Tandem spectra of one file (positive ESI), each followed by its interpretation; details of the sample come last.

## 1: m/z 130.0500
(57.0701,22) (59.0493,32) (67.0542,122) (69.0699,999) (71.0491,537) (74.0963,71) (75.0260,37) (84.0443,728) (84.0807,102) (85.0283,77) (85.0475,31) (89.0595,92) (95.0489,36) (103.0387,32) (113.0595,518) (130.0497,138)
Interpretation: Likely formula C5H7NO3 ([M+H]+, ion C5H8NO3+). RT = 1.7 min

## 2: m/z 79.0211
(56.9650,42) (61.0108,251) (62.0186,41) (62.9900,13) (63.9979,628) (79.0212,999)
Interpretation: Likely Dimethyl sulfoxide, C[S+](C)[O-] or a close isomer (C2H6OS, [M+H]+). RT = 1.7 min.
Possible structures for C2H6OS [M+H]+ (probability): 39% Dimethyl sulfoxide, C[S+](C)[O-] | 61% not listed
Assigned peaks: 61.0108 C2H5S+ (H2O lost) | 79.0212 precursor

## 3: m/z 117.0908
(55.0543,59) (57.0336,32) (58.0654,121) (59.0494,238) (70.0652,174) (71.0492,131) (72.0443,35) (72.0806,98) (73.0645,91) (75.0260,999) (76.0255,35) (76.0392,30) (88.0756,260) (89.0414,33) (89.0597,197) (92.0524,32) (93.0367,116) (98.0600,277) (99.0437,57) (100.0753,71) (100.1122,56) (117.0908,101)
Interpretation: Precursor loses C2H4 to 89.0597, C2H6O to 71.0492. Small ions: 89.0597 C4H9O2+, 88.0756 C4H10NO+, 72.0806 C4H10N+, 71.0492 C4H7O+, 70.0652 C4H8N+, 59.0494 C3H7O+, 58.0654 C3H8N+, 55.0543 C4H7+. Possible markers: 89.0597 (polyethylene glycol unit), 70.0652 (proline immonium). RT = 1.6 min

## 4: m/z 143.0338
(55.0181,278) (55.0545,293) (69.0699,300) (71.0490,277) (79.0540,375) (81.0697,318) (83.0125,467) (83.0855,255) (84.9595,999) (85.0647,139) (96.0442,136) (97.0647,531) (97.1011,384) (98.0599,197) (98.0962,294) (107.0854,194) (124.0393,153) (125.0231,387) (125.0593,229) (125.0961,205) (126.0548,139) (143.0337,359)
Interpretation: Likely formula C6H6O4 ([M+H]+, ion C6H7O4+). Much of the strong signal is not assigned to this ion. RT = 1.7 min

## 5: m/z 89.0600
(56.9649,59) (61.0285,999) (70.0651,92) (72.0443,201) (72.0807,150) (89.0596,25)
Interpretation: [M+H]+ of C4H8O2, probably Ethyl acetate, CCOC(C)=O. RT = 1.5 min.
Possible structures for C4H8O2 [M+H]+ (probability): 72% Ethyl acetate, CCOC(C)=O | 28% not listed
Assigned peaks: 61.0285 C2H5O2+ (C2H4 lost) | 89.0596 precursor

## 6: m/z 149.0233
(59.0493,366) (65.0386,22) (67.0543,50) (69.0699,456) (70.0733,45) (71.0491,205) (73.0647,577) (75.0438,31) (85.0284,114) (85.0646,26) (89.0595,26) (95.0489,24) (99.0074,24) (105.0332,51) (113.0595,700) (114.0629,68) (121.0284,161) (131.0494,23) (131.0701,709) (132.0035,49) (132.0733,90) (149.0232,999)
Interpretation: Best ion formula, uncertain: C8H5O3+. Much of the strong signal is not assigned to this ion. RT = 1.8 min

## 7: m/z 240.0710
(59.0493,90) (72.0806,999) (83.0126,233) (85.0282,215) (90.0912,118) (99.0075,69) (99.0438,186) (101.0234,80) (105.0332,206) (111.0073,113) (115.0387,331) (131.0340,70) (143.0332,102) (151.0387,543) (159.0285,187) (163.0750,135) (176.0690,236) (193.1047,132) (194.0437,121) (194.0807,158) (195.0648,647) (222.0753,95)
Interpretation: The ion is C7H14NO8+. A better scan would help confirm this. RT = 1.9 min.
Assigned peaks: 59.0493 C3H7O+ | 83.0126 C4H3O2+ | 85.0282 C4H5O2+ | 99.0075 C4H3O3+ | 99.0438 C5H7O2+ | 101.0234 C4H5O3+ | 111.0073 C5H3O3+ | 115.0387 C5H7O3+ | 131.0340 C5H7O4+ | 143.0332 C6H7O4+ (CH7NO4 lost) | 159.0285 C6H7O5+ (CH7NO3 lost)

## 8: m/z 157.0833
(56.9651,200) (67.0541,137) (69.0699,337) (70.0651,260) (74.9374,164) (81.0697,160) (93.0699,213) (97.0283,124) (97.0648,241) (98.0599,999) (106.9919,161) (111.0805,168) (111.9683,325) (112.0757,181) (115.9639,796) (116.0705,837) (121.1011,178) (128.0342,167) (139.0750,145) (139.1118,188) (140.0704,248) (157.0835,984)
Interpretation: Small ions: 116.0705 C5H10NO2+, 112.0757 C6H10NO+. RT = 1.8 min

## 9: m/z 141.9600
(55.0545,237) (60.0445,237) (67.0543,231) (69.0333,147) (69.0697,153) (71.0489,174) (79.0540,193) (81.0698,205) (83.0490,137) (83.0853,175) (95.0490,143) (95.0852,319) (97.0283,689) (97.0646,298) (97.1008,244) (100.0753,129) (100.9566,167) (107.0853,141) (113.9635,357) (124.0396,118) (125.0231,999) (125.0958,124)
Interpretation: Not annotated. RT = 1.9 min

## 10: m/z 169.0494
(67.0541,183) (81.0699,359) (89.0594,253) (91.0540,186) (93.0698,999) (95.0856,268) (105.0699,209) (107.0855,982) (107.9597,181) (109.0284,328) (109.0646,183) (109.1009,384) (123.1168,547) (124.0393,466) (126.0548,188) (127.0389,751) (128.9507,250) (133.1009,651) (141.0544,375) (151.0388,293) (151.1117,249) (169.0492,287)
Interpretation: Likely formula C8H8O4 ([M+H]+, ion C8H9O4+). RT = 1.8 min

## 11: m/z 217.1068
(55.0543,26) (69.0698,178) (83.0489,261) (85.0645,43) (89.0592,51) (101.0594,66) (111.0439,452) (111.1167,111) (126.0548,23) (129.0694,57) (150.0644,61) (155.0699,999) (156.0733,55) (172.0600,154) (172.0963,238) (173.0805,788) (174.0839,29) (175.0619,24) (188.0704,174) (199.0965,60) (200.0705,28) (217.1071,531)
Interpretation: [M+H]+ of C10H16O5; best candidate, uncertain: Lactone G (AA-DEG), O=C1CCCCC(=O)OCCOCCO1. RT = 1.6 min.
Possible structures (probability): 65% Lactone G (AA-DEG), O=C1CCCCC(=O)OCCOCCO1 as [M+H]+ | 7% bis(2-hydroxyethyl) hexanedioate, O=C(CCCCC(=O)OCCO)OCCO as [M+H-H2O]+ | 6% 6-[2-(2-hydroxyethoxy)ethoxy]-6-oxohexanoic acid, O=C(O)CCCCC(=O)OCCOCCO as [M+H-H2O]+ | 22% not listed
Assigned peaks: 69.0698 C5H9+ | 83.0489 C5H7O+ | 85.0645 C5H9O+ | 89.0592 C4H9O2+ | 101.0594 C5H9O2+ | 111.0439 C6H7O2+ | 111.1167 C8H15+ | 155.0699 C8H11O3+ (C2H6O2 lost) | 173.0805 C8H13O4+ (C2H4O lost) | 199.0965 C10H15O4+ (H2O lost) | 217.1071 precursor

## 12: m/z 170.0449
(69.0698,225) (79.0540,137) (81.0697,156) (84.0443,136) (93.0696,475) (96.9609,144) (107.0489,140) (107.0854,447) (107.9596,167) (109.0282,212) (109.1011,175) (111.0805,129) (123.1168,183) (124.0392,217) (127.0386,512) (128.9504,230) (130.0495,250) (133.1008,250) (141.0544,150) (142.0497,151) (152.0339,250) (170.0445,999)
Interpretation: [M+H]+ of C7H7NO4; best candidate, uncertain: Didox, O=C(NO)c1ccc(O)c(O)c1. RT = 1.8 min

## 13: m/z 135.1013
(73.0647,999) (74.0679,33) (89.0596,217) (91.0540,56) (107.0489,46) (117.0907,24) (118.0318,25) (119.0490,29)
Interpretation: [M+H]+ of C6H14O3, probably 2-(2-Ethoxyethoxy)ethanol, CCOCCOCCO. Likely class: Organooxygen compounds. RT = 1.6 min.
Possible structures for C6H14O3 [M+H]+ (probability): 80% 2-(2-Ethoxyethoxy)ethanol, CCOCCOCCO | 20% not listed
Assigned peaks: 73.0647 C4H9O+ (piece *CCOCC) | 89.0596 C4H9O2+ (C2H6O lost)

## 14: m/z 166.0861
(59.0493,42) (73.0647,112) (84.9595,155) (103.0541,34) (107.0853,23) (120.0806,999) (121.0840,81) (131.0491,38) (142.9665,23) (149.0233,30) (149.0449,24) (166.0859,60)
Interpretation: [M+H]+ of C9H11NO2, probably Phenylalanine, NC(Cc1ccccc1)C(=O)O. RT = 1.9 min.
Possible structures for C9H11NO2 [M+H]+ (probability): 86% Phenylalanine, NC(Cc1ccccc1)C(=O)O | 14% not listed
Assigned peaks: 59.0493 C3H7O+ | 73.0647 C4H9O+ (C5H3NO lost) | 120.0806 C8H10N+ phenylalanine immonium | 166.0859 precursor

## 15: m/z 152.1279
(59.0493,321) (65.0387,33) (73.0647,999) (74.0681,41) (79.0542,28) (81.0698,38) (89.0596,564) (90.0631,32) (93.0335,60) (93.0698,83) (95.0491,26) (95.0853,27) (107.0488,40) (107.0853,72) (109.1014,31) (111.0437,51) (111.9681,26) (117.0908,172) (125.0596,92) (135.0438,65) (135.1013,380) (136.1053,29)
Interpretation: [M+NH4]+ of C6H14O3; best candidate, uncertain: 2-(2-Ethoxyethoxy)ethanol, CCOCCOCCO. Likely class: Organooxygen compounds. RT = 1.9 min.
Possible structures for C6H14O3 [M+NH4]+ (probability): 50% 2-(2-Ethoxyethoxy)ethanol, CCOCCOCCO | 50% not listed
Assigned peaks: 59.0493 C3H7O+ (C3H11NO2 lost) | 73.0647 C4H9O+ (C2H9NO2 lost) | 89.0596 C4H9O2+ (C2H9NO lost) | 117.0908 C6H13O2+ (H2O + NH3 lost) | 135.1013 C6H15O3+ (NH3 lost)

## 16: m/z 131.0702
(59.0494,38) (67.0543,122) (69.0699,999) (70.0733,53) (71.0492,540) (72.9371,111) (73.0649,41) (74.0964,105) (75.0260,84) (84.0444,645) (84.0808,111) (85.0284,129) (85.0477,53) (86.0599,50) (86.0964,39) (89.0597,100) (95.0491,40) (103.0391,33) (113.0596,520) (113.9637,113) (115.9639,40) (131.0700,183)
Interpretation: Precursor loses H2O to 113.0596, C2H6O to 85.0284, C2H4O2 to 71.0492, CH2O2 + H2O to 67.0543. Small ions: 89.0597 C4H9O2+, 86.0599 C4H8NO+, 85.0284 C4H5O2+, 84.0444 C4H6NO+, 71.0492 C4H7O+, 69.0699 C5H9+, 67.0543 C5H7+. Possible markers: 84.0444 (glutamate or glutamine fragment). RT = 1.7 min

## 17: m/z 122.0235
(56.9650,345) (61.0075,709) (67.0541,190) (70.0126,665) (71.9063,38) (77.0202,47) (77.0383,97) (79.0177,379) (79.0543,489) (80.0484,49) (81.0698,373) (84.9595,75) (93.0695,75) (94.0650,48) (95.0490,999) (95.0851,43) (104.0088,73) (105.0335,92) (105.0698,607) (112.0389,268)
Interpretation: The ion is C6H4NO2+. Much of the strong signal is not assigned to this ion. RT = 1.6 min

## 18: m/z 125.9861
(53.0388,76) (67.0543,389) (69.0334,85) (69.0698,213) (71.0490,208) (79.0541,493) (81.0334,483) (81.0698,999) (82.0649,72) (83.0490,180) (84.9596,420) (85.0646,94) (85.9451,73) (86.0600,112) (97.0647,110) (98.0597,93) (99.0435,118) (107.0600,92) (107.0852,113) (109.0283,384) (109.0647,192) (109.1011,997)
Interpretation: Not annotated. RT = 1.8 min

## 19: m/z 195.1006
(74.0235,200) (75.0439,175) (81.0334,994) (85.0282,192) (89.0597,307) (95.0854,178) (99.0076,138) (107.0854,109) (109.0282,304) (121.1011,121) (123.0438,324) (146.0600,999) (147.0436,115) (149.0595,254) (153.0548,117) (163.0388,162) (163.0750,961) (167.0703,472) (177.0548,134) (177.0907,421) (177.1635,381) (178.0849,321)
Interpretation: Likely formula C11H14O3 ([M+H]+, ion C11H15O3+). RT = 1.6 min.
Assigned peaks: 75.0439 C3H7O2+ | 81.0334 C5H5O+ | 85.0282 C4H5O2+ | 95.0854 C7H11+ | 99.0076 C4H3O3+ (C7H12 lost) | 107.0854 C8H11+ (C3H4O3 lost) | 109.0282 C6H5O2+ (C5H10O lost) | 121.1011 C9H13+ (C2H2O3 lost) | 123.0438 C7H7O2+ (C4H8O lost) | 147.0436 C9H7O2+ (C2H8O lost) | 149.0595 C9H9O2+ (C2H6O lost) | 153.0548 C8H9O3+ (C3H6 lost) | 163.0750 C10H11O2+ (CH4O lost) | 167.0703 C9H11O3+ (C2H4 lost) | 177.0907 C11H13O2+ (H2O lost)

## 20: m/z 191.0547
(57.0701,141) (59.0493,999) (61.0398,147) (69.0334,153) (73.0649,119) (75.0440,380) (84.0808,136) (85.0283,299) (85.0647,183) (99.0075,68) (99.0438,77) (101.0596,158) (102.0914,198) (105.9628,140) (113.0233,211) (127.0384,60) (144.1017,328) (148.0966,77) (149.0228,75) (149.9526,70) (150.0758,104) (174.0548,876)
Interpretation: Small ions: 113.0233 C5H5O3+, 99.0075 C4H3O3+, 85.0283 C4H5O2+, 75.0440 C3H7O2+, 73.0649 C4H9O+, 59.0493 C3H7O+, 57.0701 C4H9+. RT = 1.8 min

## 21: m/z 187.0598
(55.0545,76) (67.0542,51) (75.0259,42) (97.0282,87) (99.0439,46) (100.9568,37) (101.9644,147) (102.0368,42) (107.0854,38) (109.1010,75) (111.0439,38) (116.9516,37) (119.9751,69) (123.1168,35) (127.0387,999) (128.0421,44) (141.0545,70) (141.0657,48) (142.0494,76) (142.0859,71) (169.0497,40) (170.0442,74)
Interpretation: Likely formula C8H10O5 ([M+H]+, ion C8H11O5+). RT = 1.9 min.
Assigned peaks: 55.0545 C4H7+ | 67.0542 C5H7+ | 97.0282 C5H5O2+ (C3H6O3 lost) | 99.0439 C5H7O2+ (C3H4O3 lost) | 127.0387 C6H7O3+ (C2H4O2 lost) | 141.0545 C7H9O3+ (CH2O2 lost) | 169.0497 C8H9O4+ (H2O lost)

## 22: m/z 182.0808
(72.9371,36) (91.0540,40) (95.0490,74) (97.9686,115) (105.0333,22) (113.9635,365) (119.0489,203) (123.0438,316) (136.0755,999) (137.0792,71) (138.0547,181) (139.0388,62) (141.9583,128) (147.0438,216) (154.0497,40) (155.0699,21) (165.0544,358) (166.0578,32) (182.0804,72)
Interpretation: Precursor loses NH3 to 165.0544, H2O + NH3 to 147.0438, CH2O2 to 136.0755. RT = 1.7 min

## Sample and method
Listed for the study as a whole: Bacteria, Fungi
MS platform: Q Exactive Plus
Extract: 50% methanol soak
Method: reverse phase LC-MS/MS, Q Exactive Plus
Material: wood shavings extract
Study: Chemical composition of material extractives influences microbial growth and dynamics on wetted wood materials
Tags: metabolomics, built environment, wood
Accession: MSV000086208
